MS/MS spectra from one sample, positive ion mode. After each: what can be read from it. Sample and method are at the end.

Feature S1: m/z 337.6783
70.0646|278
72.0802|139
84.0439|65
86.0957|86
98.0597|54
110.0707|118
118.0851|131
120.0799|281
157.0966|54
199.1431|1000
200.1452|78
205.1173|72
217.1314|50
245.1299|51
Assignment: By mass alone: 120.0799 C8H10N+, 118.0851 C5H12NO2+, 110.0707 C5H8N3+, 98.0597 C5H8NO+, 86.0957 C5H12N+, 84.0439 C4H6NO+, 72.0802 C4H10N+, 70.0646 C4H8N+. Retention 3.8 min.

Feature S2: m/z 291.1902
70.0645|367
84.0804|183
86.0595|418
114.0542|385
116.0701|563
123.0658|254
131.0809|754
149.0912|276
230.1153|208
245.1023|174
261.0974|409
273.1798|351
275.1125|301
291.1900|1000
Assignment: C13H27N2O5+; most likely C13H26N2O5 as [M+H]+. No structure assigned. Retention 3.9 min.
Peaks: 70.0645: C4H8N+; 84.0804: C5H10N+; 86.0595: C4H8NO+; 114.0542: C5H8NO2+; 116.0701: C5H10NO2+; 131.0809: C5H11N2O2+; 149.0912: C5H13N2O3+; 273.1798: C13H25N2O4+; 291.1900: precursor

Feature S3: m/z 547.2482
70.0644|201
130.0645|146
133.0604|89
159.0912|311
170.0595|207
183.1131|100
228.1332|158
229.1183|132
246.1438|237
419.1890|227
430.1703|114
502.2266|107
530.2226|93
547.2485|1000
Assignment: C25H35N6O8+; most likely C25H34N6O8 as [M+H]+. No structure assigned. A better scan would help confirm this. Retention 3.9 min.
Peaks: 70.0644: C4H8N+; 130.0645: C9H8N+; 133.0604: C4H9N2O3+; 159.0912: C10H11N2+; 170.0595: C11H8NO+; 183.1131: C9H15N2O2+; 228.1332: C10H18N3O3+; 246.1438: C10H20N3O4+; 430.1703: C20H24N5O6+; 502.2266: C24H32N5O7+; 530.2226: C25H32N5O8+; 547.2485: precursor
Candidates for C25H34N6O8 [M+H]+, with the chance of each: CC(C)C(NC(=O)C(CCC(N)=O)NC(=O)C(CC(=O)O)NC(=O)C(N)Cc1c[nH]c2ccccc12)C(=O)O (in silico): 0.16; none of these: 0.84

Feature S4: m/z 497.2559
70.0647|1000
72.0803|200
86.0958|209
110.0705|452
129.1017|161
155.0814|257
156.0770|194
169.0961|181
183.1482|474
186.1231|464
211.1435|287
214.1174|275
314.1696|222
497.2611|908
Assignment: By mass alone: 110.0705 C5H8N3+, 86.0958 C5H12N+, 72.0803 C4H10N+, 70.0647 C4H8N+. Retention 3.9 min.

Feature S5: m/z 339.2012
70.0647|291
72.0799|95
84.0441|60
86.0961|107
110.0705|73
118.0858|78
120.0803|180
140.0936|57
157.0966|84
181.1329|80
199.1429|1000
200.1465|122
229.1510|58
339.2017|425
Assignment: By mass alone: 120.0803 C8H10N+, 118.0858 C5H12NO2+, 110.0705 C5H8N3+, 86.0961 C5H12N+, 84.0441 C4H6NO+, 72.0799 C4H10N+, 70.0647 C4H8N+. Formula candidates: C16H27N4O4+ 0.24. Retention 3.9 min.

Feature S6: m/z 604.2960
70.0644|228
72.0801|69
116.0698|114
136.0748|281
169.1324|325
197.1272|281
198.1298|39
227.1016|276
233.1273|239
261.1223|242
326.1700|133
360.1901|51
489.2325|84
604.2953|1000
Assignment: Likely beta-casochemotide-1, CC(C)C(NC(=O)C1CCCN1C(=O)C(N)Cc1ccc(O)cc1)C(=O)NC(CCC(=O)O)C(=O)N1CCCC1C(=O)O or a close isomer (C29H41N5O9, [M+H]+). Likely class: Polypeptides. Retention 3.9 min.
Peaks: 70.0644: C4H8N+; 72.0801: C4H10N+; 116.0698: C5H10NO2+; 136.0748: C8H10NO+; 169.1324: C9H17N2O+; 197.1272: C10H17N2O2+; 227.1016: C10H15N2O4+; 233.1273: C13H17N2O2+; 261.1223: C14H17N2O3+; 326.1700: C15H24N3O5+; 360.1901: C19H26N3O4+; 489.2325: C24H33N4O7+; 604.2953: precursor
Candidates for C29H41N5O9 [M+H]+, with the chance of each: beta-casochemotide-1, CC(C)C(NC(=O)C1CCCN1C(=O)C(N)Cc1ccc(O)cc1)C(=O)NC(CCC(=O)O)C(=O)N1CCCC1C(=O)O: 0.75; none of these: 0.25

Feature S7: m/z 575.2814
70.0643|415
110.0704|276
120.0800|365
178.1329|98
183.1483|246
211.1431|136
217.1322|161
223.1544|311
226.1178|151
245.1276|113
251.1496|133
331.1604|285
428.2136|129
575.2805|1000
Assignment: Likely NC(=O)CCC(NC(=O)C1CCCN1C(=O)C1CCCN1C(=O)C(N)Cc1ccccc1)C(=O)NC(CO)C(=O)O or a close isomer (C27H38N6O8, [M+H]+). Likely class: Polypeptides. Retention 4.0 min.
Peaks: 70.0643: C4H8N+; 110.0704: C5H8N3+; 120.0800: C8H10N+; 178.1329: C10H16N3+; 183.1483: C10H19N2O+; 211.1431: C11H19N2O2+; 217.1322: C13H17N2O+; 226.1178: C10H16N3O3+; 245.1276: C14H17N2O2+; 251.1496: C12H19N4O2+; 331.1604: C13H23N4O6+; 428.2136: C18H30N5O7+; 575.2805: precursor
Candidates for C27H38N6O8 [M+H]+, with the chance of each: NC(=O)CCC(NC(=O)C1CCCN1C(=O)C1CCCN1C(=O)C(N)Cc1ccccc1)C(=O)NC(CO)C(=O)O: 0.75; none of these: 0.25

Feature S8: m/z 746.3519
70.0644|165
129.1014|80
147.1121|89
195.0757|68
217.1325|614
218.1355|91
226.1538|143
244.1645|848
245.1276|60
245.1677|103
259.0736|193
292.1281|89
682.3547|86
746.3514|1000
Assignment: C35H52N7O9S+; most likely C35H51N7O9S as [M+H]+. No structure assigned. Retention 4.0 min.
Peaks: 70.0644: C4H8N+; 129.1014: C6H13N2O+; 147.1121: C6H15N2O2+; 195.0757: C9H11N2O3+; 217.1325: C13H17N2O+; 226.1538: C11H20N3O2+; 244.1645: C11H22N3O3+; 245.1276: C14H17N2O2+; 746.3514: precursor
Candidates for C35H51N7O9S [M+H]+, with the chance of each: CS(=O)CCC(NC(=O)C1CCC(=O)N1)C(=O)N1CCCC1C(=O)NC(Cc1ccccc1)C(=O)N1CCCC1C(=O)NC(CCCCN)C(=O)O (in silico): 0.20; none of these: 0.80

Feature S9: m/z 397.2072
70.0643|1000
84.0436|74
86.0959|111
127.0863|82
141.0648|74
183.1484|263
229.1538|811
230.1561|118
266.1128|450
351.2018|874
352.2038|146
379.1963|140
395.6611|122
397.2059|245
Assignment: C18H29N4O6+; most likely C18H28N4O6 as [M+H]+. No structure assigned. Retention 4.0 min.
Peaks: 70.0643: C4H8N+; 84.0436: C4H6NO+; 86.0959: C5H12N+; 127.0863: C6H11N2O+; 141.0648: C6H9N2O2+; 183.1484: C10H19N2O+; 229.1538: C11H21N2O3+; 266.1128: C12H16N3O4+; 351.2018: C17H27N4O4+; 379.1963: C18H27N4O5+; 397.2059: precursor
Candidates for C18H28N4O6 [M+H]+, with the chance of each: CCC(C)C(NC(=O)C1CCCN1C(=O)CNC(=O)C1CCC(=O)N1)C(=O)O (in silico): 0.11; CC(C)CC(NC(=O)C1CCCN1C(=O)CNC(=O)C1CCC(=O)N1)C(=O)O (in silico): 0.03; none of these: 0.86

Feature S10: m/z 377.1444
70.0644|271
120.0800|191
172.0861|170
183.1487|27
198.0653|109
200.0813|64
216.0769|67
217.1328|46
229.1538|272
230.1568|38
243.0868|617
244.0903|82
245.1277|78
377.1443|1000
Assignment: Likely Riboflavin, Cc1cc2nc3c(=O)[nH]c(=O)nc-3n(CC(O)C(O)C(O)CO)c2cc1C (C17H20N4O6, [M+H]+). Likely class: Pteridines and derivatives. Retention 4.0 min.
Peaks: 70.0644: C4H8N+; 120.0800: C8H10N+; 172.0861: C10H10N3+; 198.0653: C11H8N3O+; 200.0813: C11H10N3O+; 216.0769: C11H10N3O2+; 217.1328: C13H17N2O+; 243.0868: C12H11N4O2+ from *n1c2nc(=O)[nH]c(=O)c-2nc2cc(C)c(C)cc21; 245.1277: C14H17N2O2+; 377.1443: precursor
Candidates for C17H20N4O6 [M+H]+, with the chance of each: Riboflavin, Cc1cc2nc3c(=O)[nH]c(=O)nc-3n(CC(O)C(O)C(O)CO)c2cc1C: 0.82; Cc1cc2nc3[nH]c(=O)n(CC(O)C(O)C(O)CO)c(=O)c3nc2cc1C: 0.03; Cc1cccc2c1nc1c(=O)n(C)c(=O)nc-1n2CC(O)C(O)C(O)CO: 0.03; none of these: 0.12

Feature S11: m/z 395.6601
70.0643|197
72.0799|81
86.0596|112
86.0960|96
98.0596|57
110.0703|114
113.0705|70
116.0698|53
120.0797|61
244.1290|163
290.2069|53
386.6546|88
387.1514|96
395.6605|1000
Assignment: By mass alone: 120.0797 C8H10N+, 116.0698 C5H10NO2+, 113.0705 C5H9N2O+, 110.0703 C5H8N3+, 86.0960 C5H12N+, 86.0596 C4H8NO+, 72.0799 C4H10N+, 70.0643 C4H8N+. Retention 4.1 min.

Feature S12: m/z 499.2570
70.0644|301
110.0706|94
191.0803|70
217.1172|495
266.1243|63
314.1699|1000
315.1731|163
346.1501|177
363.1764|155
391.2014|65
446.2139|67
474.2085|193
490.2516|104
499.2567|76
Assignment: By mass alone: 110.0706 C5H8N3+, 70.0644 C4H8N+. Retention 4.1 min.

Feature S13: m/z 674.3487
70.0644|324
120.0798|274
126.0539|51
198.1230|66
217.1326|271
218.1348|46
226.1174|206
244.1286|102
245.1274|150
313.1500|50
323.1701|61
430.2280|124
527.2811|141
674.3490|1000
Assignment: Likely CC(C)C(NC(=O)C(CO)NC(=O)C(CCC(N)=O)NC(=O)C1CCCN1C(=O)C1CCCN1C(=O)C(N)Cc1ccccc1)C(=O)O or a close isomer (C32H47N7O9, [M+H]+). Likely class: Polypeptides. Retention 4.2 min.
Peaks: 70.0644: C4H8N+; 120.0798: C8H10N+; 126.0539: C6H8NO2+; 198.1230: C9H16N3O2+; 217.1326: C13H17N2O+; 226.1174: C10H16N3O3+; 245.1274: C14H17N2O2+; 313.1500: C13H21N4O5+; 430.2280: C18H32N5O7+; 527.2811: C23H39N6O8+; 674.3490: precursor
Candidates for C32H47N7O9 [M+H]+, with the chance of each: CC(C)C(NC(=O)C(CO)NC(=O)C(CCC(N)=O)NC(=O)C1CCCN1C(=O)C1CCCN1C(=O)C(N)Cc1ccccc1)C(=O)O: 0.77; none of these: 0.23

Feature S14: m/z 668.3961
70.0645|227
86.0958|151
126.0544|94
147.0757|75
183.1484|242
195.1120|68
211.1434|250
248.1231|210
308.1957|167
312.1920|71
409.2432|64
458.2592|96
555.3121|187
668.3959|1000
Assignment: Tentatively CCC(C)C(N)C(=O)N1CCCC1C(=O)N1CCCC1C(=O)NC(CC(C)C)C(=O)NC(C(=O)NC(CCC(N)=O)C(=O)O)C(C)O or a related isomer (C31H53N7O9, [M+H]+). Likely class: Polypeptides. Retention 4.2 min.
Peaks: 70.0645: C4H8N+; 86.0958: C5H12N+; 126.0544: C6H8NO2+; 147.0757: C5H11N2O3+; 183.1484: C10H19N2O+; 195.1120: C10H15N2O2+; 211.1434: C11H19N2O2+; 248.1231: C9H18N3O5+; 308.1957: C16H26N3O3+; 458.2592: C20H36N5O7+; 555.3121: C25H43N6O8+; 668.3959: precursor
Candidates for C31H53N7O9 [M+H]+, with the chance of each: CCC(C)C(N)C(=O)N1CCCC1C(=O)N1CCCC1C(=O)NC(CC(C)C)C(=O)NC(C(=O)NC(CCC(N)=O)C(=O)O)C(C)O: 0.19; none of these: 0.81

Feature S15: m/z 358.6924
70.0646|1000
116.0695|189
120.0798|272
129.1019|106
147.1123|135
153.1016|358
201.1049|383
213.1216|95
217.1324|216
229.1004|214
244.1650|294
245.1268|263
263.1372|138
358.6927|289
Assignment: By mass alone: 147.1123 C6H15N2O2+, 129.1019 C6H13N2O+, 120.0798 C8H10N+, 116.0695 C5H10NO2+, 70.0646 C4H8N+. Retention 4.2 min.

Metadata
Organism or sample type: Burkholderia
Mass spectrometer: impact
Time: 48 h
Medium: LB
Extract: solid-phase extraction
Strain: Burkholderia cenocepacia K56-2
Project: Burkholderia trimethoprim LB
Keywords: Burkholderia, Trimethoprim
